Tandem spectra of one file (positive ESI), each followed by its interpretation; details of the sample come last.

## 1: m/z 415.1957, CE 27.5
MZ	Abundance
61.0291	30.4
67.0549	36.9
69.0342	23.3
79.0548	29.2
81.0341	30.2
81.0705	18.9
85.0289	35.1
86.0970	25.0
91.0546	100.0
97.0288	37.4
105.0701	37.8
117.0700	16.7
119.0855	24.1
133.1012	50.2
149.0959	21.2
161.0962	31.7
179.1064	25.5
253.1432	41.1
Mass differences fit C6H10O5 to 253.1432. Small ions: 149.0959 C10H13O+, 133.1012 C10H13+, 119.0855 C9H11+, 117.0700 C9H9+, 105.0701 C8H9+, 97.0288 C5H5O2+, 91.0546 C7H7+, 86.0970 C5H12N+, 85.0289 C4H5O2+, 81.0341 C5H5O+, 79.0548 C6H7+. No formula scored well. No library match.

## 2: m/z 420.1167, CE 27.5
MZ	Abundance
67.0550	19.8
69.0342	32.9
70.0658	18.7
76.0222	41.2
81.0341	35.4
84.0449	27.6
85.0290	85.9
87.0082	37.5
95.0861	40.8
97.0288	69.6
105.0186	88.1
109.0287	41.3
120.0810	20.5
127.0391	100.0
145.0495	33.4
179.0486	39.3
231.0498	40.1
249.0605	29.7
Best ion formula, uncertain: C13H26NO12S+. Estimated probability 0.59.
Fragment ions: m/z 67.0550 C5H7+; m/z 69.0342 C4H5O+; m/z 70.0658 C4H8N+; m/z 76.0222 C2H6NS+; m/z 81.0341 C5H5O+; m/z 84.0449 C4H6NO+; m/z 85.0290 C4H5O2+; m/z 87.0082 C3H3O3+; m/z 95.0861 C7H11+; m/z 97.0288 C5H5O2+; m/z 105.0186 C3H5O4+; m/z 109.0287 C6H5O2+; m/z 120.0810 C8H10N+; m/z 127.0391 C6H7O3+; m/z 145.0495 C6H9O4+; m/z 179.0486 C13H7O+; m/z 231.0498 C9H11O7+; m/z 249.0605 C9H13O8+

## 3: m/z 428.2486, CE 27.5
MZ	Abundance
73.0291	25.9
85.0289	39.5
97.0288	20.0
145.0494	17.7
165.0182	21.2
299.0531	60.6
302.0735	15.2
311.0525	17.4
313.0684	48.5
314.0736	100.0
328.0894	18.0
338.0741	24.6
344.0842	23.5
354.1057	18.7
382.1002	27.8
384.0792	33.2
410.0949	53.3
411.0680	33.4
Small ions: 97.0288 C5H5O2+, 85.0289 C4H5O2+. No formula scored well. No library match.

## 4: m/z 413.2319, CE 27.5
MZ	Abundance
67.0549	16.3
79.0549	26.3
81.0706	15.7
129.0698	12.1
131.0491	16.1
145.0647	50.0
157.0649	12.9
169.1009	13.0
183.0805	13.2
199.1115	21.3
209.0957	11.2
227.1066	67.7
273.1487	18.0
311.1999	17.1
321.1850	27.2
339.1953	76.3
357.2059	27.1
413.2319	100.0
Best ion formula, uncertain: C25H33O5+. Estimated probability 0.88.
Fragment ions: m/z 67.0549 C5H7+; m/z 79.0549 C6H7+; m/z 81.0706 C6H9+; m/z 129.0698 C10H9+; m/z 131.0491 C9H7O+; m/z 145.0647 C10H9O+; m/z 157.0649 C11H9O+; m/z 169.1009 C13H13+; m/z 183.0805 C13H11O+; m/z 199.1115 C14H15O+; m/z 209.0957 C15H13O+; m/z 227.1066 C15H15O2+; m/z 273.1487 C17H21O3+; m/z 321.1850 C22H25O2+ (loss of C3H8O3); m/z 339.1953 C22H27O3+ (loss of C3H6O2); m/z 357.2059 C22H29O4+ (loss of C3H4O); m/z 413.2319 C25H33O5+ precursor

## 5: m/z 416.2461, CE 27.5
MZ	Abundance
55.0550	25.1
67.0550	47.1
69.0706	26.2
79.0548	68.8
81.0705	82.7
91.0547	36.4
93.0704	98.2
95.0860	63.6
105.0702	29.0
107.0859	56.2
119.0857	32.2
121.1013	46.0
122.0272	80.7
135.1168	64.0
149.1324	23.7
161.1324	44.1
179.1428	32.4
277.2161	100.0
Likely formula C21H37NO5S ([M+H]+, ion C21H38NO5S+). Estimated probability 0.88.
Fragment ions: m/z 55.0550 C4H7+; m/z 67.0550 C5H7+; m/z 69.0706 C5H9+; m/z 79.0548 C6H7+; m/z 81.0705 C6H9+; m/z 91.0547 C7H7+; m/z 93.0704 C7H9+; m/z 95.0860 C7H11+; m/z 105.0702 C8H9+; m/z 107.0859 C8H11+; m/z 119.0857 C9H11+; m/z 121.1013 C9H13+; m/z 122.0272 C3H8NO2S+; m/z 135.1168 C10H15+; m/z 149.1324 C11H17+; m/z 161.1324 C12H17+; m/z 179.1428 C12H19O+; m/z 277.2161 C18H29O2+

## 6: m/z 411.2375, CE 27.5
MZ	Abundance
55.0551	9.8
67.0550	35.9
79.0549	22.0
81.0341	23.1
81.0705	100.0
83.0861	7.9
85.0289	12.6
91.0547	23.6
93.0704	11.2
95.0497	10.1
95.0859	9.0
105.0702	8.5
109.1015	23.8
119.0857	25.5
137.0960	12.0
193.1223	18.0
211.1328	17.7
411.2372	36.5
Likely formula C22H34O7 ([M+H]+, ion C22H35O7+). Estimated probability 0.84.
Fragment ions: m/z 55.0551 C4H7+; m/z 67.0550 C5H7+; m/z 79.0549 C6H7+; m/z 81.0341 C5H5O+; m/z 81.0705 C6H9+; m/z 83.0861 C6H11+; m/z 85.0289 C4H5O2+; m/z 91.0547 C7H7+; m/z 93.0704 C7H9+; m/z 95.0497 C6H7O+; m/z 95.0859 C7H11+; m/z 105.0702 C8H9+; m/z 109.1015 C8H13+; m/z 119.0857 C9H11+; m/z 137.0960 C9H13O+; m/z 193.1223 C12H17O2+; m/z 211.1328 C12H19O3+; m/z 411.2372 C22H35O7+ precursor

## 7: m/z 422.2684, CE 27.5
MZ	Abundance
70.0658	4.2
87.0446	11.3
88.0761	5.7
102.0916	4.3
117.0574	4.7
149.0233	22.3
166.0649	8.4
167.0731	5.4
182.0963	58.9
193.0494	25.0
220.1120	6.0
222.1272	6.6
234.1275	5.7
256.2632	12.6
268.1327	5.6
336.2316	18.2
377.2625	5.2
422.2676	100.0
Small ions: 102.0916 C5H12NO+, 88.0761 C4H10NO+, 87.0446 C4H7O2+. No formula scored well. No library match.

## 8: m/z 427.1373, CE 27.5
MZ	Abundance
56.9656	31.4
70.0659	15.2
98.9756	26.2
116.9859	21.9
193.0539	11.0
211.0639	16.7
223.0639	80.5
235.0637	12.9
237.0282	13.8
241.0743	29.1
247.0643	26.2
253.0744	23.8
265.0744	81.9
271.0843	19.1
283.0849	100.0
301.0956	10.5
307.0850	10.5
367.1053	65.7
No formula scored well. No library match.

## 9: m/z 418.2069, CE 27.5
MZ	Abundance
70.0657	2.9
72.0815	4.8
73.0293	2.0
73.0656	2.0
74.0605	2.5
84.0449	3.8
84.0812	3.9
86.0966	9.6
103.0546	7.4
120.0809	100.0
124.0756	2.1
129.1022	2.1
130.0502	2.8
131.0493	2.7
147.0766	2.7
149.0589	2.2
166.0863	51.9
Ranked ion formulas (unconfirmed): C19H32NO9+ (score 0.90, explains 77%). If C19H32NO9+: fragments: 166.0863 C9H12NO2+, 103.0546 C8H7+. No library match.

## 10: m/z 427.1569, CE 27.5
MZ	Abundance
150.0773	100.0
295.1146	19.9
[M+H]+ of C16H22N6O8; best candidate, uncertain: CC(O)C(NC(=O)N(C)c1ncnc2c1ncn2C1OC(CO)C(O)C1O)C(=O)O. Class: Purine nucleosides. Estimated probability 0.51.
Chance of each structure for C16H22N6O8 [M+H]+: 51% CC(O)C(NC(=O)N(C)c1ncnc2c1ncn2C1OC(CO)C(O)C1O)C(=O)O; 49% not listed

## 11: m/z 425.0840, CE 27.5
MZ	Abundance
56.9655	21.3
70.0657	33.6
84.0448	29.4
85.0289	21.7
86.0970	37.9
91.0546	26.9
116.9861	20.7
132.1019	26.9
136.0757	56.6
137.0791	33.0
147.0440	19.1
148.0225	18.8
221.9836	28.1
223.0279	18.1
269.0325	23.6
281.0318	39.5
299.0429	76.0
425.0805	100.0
Small ions: 136.0757 C8H10NO+, 132.1019 C6H14NO2+, 91.0546 C7H7+, 86.0970 C5H12N+, 85.0289 C4H5O2+, 84.0448 C4H6NO+, 70.0657 C4H8N+. No formula scored well. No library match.

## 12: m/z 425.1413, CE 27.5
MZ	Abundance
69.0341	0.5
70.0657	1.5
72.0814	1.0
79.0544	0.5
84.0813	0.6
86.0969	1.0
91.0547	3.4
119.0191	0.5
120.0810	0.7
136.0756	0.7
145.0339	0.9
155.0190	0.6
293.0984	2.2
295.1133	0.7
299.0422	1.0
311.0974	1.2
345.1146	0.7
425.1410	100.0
Small ions: 136.0756 C8H10NO+, 120.0810 C8H10N+, 91.0547 C7H7+, 86.0969 C5H12N+, 84.0813 C5H10N+, 79.0544 C6H7+, 70.0657 C4H8N+, 69.0341 C4H5O+. No formula scored well. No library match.

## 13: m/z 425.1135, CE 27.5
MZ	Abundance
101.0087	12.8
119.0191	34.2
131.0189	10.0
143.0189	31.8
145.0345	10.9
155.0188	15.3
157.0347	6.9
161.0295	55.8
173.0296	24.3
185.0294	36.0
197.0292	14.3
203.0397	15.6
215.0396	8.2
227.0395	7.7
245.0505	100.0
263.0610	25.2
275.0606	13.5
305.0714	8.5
Mass differences fit C6H10O5 to 263.0610, C6H12O6 to 245.0505, C12H20O10 to 101.0087. No formula scored well. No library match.

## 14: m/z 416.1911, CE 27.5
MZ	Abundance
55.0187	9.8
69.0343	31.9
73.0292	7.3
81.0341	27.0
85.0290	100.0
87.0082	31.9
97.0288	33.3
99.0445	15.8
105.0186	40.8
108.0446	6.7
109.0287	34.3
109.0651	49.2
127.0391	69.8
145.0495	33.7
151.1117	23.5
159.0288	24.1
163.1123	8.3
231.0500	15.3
Tentatively Cc1ccc(C(C)C)cc1OC1OC(COC(=O)CC(=O)O)C(O)C(O)C1O or a related isomer (C19H26O9, [M+NH4]+). Estimated probability 0.51.
Chance of each structure for C19H26O9 [M+NH4]+: 26% Cc1ccc(C(C)C)cc1OC1OC(COC(=O)CC(=O)O)C(O)C(O)C1O; 3% Cc1ccc(C(C)C)c(OC2OC(COC(=O)CC(=O)O)C(O)C(O)C2O)c1 (in silico); 71% not listed
Fragment ions: m/z 55.0187 C3H3O+; m/z 69.0343 C4H5O+; m/z 73.0292 C3H5O2+; m/z 81.0341 C5H5O+; m/z 85.0290 C4H5O2+; m/z 87.0082 C3H3O3+; m/z 97.0288 C5H5O2+; m/z 99.0445 C5H7O2+; m/z 105.0186 C3H5O4+; m/z 109.0287 C6H5O2+; m/z 109.0651 C7H9O+; m/z 127.0391 C6H7O3+; m/z 145.0495 C6H9O4+; m/z 151.1117 C10H15O+; m/z 159.0288 C6H7O5+; m/z 163.1123 C11H15O+; m/z 231.0500 C9H11O7+

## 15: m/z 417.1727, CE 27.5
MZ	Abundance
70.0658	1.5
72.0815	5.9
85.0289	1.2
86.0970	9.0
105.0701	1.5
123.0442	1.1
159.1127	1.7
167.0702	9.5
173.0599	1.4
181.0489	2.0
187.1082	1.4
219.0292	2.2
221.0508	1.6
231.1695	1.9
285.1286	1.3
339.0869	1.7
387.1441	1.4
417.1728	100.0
Small ions: 159.1127 C7H15N2O2+, 123.0442 C7H7O2+, 105.0701 C8H9+, 86.0970 C5H12N+, 85.0289 C4H5O2+. No formula scored well. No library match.

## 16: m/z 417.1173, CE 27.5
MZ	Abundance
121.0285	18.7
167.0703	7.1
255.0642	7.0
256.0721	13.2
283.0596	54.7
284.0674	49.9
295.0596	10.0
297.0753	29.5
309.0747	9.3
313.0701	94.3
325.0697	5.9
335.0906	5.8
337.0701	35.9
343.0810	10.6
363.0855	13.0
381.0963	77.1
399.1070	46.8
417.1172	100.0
Tentatively CC1OC(c2c(O)cc(O)c3c(=O)cc(-c4ccc(O)cc4)oc23)C(O)C(O)C1O or a related isomer (C21H20O9, [M+H]+). Class: Flavonoids. Estimated probability 0.51.
Chance of each structure for C21H20O9 [M+H]+: 28% CC1OC(c2c(O)cc(O)c3c(=O)cc(-c4ccc(O)cc4)oc23)C(O)C(O)C1O; 72% not listed
Fragment ions: m/z 121.0285 C7H5O2+; m/z 167.0703 C9H11O3+; m/z 283.0596 C16H11O5+; m/z 284.0674 C16H12O5+•; m/z 295.0596 C17H11O5+; m/z 297.0753 C17H13O5+; m/z 313.0701 C17H13O6+; m/z 337.0701 C19H13O6+ (loss of C2H8O3); m/z 343.0810 C18H15O7+ (loss of C3H6O2); m/z 381.0963 C21H17O7+ (loss of 2 H2O); m/z 399.1070 C21H19O8+ (loss of H2O); m/z 417.1172 C21H21O9+ precursor

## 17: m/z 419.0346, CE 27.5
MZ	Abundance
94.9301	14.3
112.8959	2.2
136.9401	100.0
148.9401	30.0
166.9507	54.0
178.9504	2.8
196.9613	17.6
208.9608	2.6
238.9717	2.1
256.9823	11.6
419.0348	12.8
Reads as inorganic or metal-containing ion. Estimated probability 0.80.

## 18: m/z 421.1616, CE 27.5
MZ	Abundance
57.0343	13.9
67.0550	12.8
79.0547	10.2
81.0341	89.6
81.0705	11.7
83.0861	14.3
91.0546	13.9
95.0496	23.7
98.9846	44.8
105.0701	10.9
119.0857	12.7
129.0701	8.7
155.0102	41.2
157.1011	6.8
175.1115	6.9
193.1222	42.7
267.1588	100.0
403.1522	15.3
Mass differences fit H2O to 403.1522. Ranked ion formulas (unconfirmed): C18H30O9P+ (score 0.64, explains 92%); C23H26NaO6+ (score 0.30, explains 92%). The first would be C18H29O9P as [M+H]+. If C18H30O9P+: peaks explained: 403.1522 C18H28O8P+, 267.1588 C15H23O4+, 193.1222 C12H17O2+, 175.1115 C12H15O+, 157.1011 C12H13+, 155.0102 C3H8O5P+, 129.0701 C10H9+, 119.0857 C9H11+, 105.0701 C8H9+, 98.9846 H4O4P+, 95.0496 C6H7O+, 91.0546 C7H7+, 83.0861 C6H11+, 81.0705 C6H9+, 81.0341 C5H5O+, 79.0547 C6H7+, 67.0550 C5H7+, 57.0343 C3H5O+. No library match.

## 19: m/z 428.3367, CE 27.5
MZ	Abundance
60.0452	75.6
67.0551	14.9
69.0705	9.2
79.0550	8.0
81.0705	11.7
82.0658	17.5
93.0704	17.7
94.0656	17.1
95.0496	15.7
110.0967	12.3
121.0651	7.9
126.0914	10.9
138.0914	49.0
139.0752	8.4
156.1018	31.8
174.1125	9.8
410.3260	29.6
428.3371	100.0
Best ion formula, uncertain: C24H46NO5+. Estimated probability 0.59.
Fragment ions: m/z 60.0452 C2H6NO+; m/z 67.0551 C5H7+; m/z 69.0705 C5H9+; m/z 79.0550 C6H7+; m/z 81.0705 C6H9+; m/z 82.0658 C5H8N+; m/z 93.0704 C7H9+; m/z 94.0656 C6H8N+; m/z 95.0496 C6H7O+; m/z 110.0967 C7H12N+; m/z 121.0651 C8H9O+; m/z 126.0914 C7H12NO+; m/z 138.0914 C8H12NO+; m/z 139.0752 C8H11O2+; m/z 156.1018 C8H14NO2+; m/z 174.1125 C8H16NO3+; m/z 410.3260 C24H44NO4+ (loss of H2O); m/z 428.3371 C24H46NO5+ precursor

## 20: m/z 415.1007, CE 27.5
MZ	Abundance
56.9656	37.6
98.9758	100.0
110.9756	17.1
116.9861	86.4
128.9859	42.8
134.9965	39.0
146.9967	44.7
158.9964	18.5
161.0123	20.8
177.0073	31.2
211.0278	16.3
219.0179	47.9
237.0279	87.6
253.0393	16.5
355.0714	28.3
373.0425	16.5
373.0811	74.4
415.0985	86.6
Probably not a sample metabolite as such: calcium adduct ion, CaC12H25NO12+. Estimated probability 0.56.

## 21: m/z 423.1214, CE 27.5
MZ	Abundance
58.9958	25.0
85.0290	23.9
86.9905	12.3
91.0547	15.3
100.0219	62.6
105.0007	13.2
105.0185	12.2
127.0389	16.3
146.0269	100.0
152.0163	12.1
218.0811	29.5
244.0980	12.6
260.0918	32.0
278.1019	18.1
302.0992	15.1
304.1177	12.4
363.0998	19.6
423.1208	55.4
Ranked ion formulas (unconfirmed): C19H23N2O7S+ (score 0.84, explains 78%). The first would be C19H22N2O7S as [M+H]+. If C19H23N2O7S+: assigned ions: 304.1177 C16H18NO5+, 278.1019 C14H16NO5+, 260.0918 C14H14NO4+, 244.0980 C14H14NO3+, 218.0811 C12H12NO3+, 152.0163 C7H6NOS+, 146.0269 C5H8NO2S+, 127.0389 C6H7O3+, 105.0185 C3H5O4+, 105.0007 C3H5O2S+, 100.0219 C4H6NS+, 91.0547 C7H7+, 86.9905 C3H3OS+, 85.0290 C4H5O2+, 58.9958 C2H3S+. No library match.

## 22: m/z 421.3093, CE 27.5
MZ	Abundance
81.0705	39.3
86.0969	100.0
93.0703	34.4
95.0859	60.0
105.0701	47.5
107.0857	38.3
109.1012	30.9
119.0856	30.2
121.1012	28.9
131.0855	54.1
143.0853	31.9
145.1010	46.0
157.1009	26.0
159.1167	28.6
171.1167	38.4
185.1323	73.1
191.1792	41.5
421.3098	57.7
Small ions: 171.1167 C13H15+, 159.1167 C12H15+, 157.1009 C12H13+, 145.1010 C11H13+, 143.0853 C11H11+, 131.0855 C10H11+, 121.1012 C9H13+, 119.0856 C9H11+, 109.1012 C8H13+, 107.0857 C8H11+, 105.0701 C8H9+, 95.0859 C7H11+, 93.0703 C7H9+, 86.0969 C5H12N+, 81.0705 C6H9+. Ranked ion formulas (unconfirmed): C21H45N2O4S+ (score 0.12, explains 100%). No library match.

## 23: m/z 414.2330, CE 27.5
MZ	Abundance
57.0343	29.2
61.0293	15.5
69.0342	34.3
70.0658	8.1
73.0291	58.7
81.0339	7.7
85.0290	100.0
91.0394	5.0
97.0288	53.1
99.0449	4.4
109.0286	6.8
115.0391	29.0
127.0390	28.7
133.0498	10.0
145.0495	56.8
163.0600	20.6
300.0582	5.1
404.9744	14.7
Tentatively hexyl 6-O-pentopyranosylhexopyranoside, CCCCCCOC1OC(COC2OCC(O)C(O)C2O)C(O)C(O)C1O or a related isomer (C17H32O10, [M+NH4]+). Class: Fatty Acyls. Estimated probability 0.61.
Chance of each structure for C17H32O10 [M+NH4]+: 61% hexyl 6-O-pentopyranosylhexopyranoside, CCCCCCOC1OC(COC2OCC(O)C(O)C2O)C(O)C(O)C1O; 3% 1-Hexanol arabinosylglucoside, CCCCCCOC1OC(COC2OC(CO)C(O)C2O)C(O)C(O)C1O; 36% not listed
Fragment ions: m/z 57.0343 C3H5O+; m/z 61.0293 C2H5O2+; m/z 69.0342 C4H5O+; m/z 73.0291 C3H5O2+; m/z 81.0339 C5H5O+; m/z 85.0290 C4H5O2+; m/z 91.0394 C3H7O3+; m/z 97.0288 C5H5O2+; m/z 99.0449 C5H7O2+; m/z 109.0286 C6H5O2+; m/z 115.0391 C5H7O3+; m/z 127.0390 C6H7O3+; m/z 133.0498 C5H9O4+; m/z 145.0495 C6H9O4+; m/z 163.0600 C6H11O5+

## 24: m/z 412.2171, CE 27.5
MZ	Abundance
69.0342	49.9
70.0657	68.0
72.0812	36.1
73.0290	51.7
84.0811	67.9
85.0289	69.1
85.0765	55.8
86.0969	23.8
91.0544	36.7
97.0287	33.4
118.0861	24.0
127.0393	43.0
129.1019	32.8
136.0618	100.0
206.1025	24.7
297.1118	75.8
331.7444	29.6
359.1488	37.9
Small ions: 136.0618 C5H6N5+, 129.1019 C6H13N2O+, 127.0393 C6H7O3+, 118.0861 C5H12NO2+, 97.0287 C5H5O2+, 91.0544 C7H7+, 86.0969 C5H12N+, 85.0765 C4H9N2+, 85.0289 C4H5O2+, 84.0811 C5H10N+, 73.0290 C3H5O2+, 72.0812 C4H10N+, 70.0657 C4H8N+. No formula scored well. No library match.

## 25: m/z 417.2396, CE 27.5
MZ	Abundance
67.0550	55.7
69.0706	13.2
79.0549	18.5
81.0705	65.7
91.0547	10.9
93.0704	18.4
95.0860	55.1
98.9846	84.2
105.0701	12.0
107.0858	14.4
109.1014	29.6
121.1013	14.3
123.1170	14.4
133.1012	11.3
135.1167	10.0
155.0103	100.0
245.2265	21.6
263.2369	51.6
Best ion formula, uncertain: C21H38O6P+. Estimated probability 0.64.
Chance of each structure for C21H37O6P [M+H]+: 43% CPA(18:2(9Z,12Z)/0:0), CCCCCC=CCC=CCCCCCCCC(=O)OCC1COP(=O)(O)O1; 57% not listed
Fragment ions: m/z 67.0550 C5H7+; m/z 69.0706 C5H9+; m/z 79.0549 C6H7+; m/z 81.0705 C6H9+; m/z 91.0547 C7H7+; m/z 93.0704 C7H9+; m/z 95.0860 C7H11+; m/z 98.9846 H4O4P+; m/z 105.0701 C8H9+; m/z 107.0858 C8H11+; m/z 109.1014 C8H13+; m/z 121.1013 C9H13+; m/z 123.1170 C9H15+; m/z 133.1012 C10H13+; m/z 135.1167 C10H15+; m/z 155.0103 C3H8O5P+; m/z 245.2265 C18H29+; m/z 263.2369 C18H31O+

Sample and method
Organism listed for the study: Oenanthe javanica
Mass spectrometer: Q Exactive
Dataset: Reference metabolome of Oenanthe javanica, several tissues, redundant spectra removed
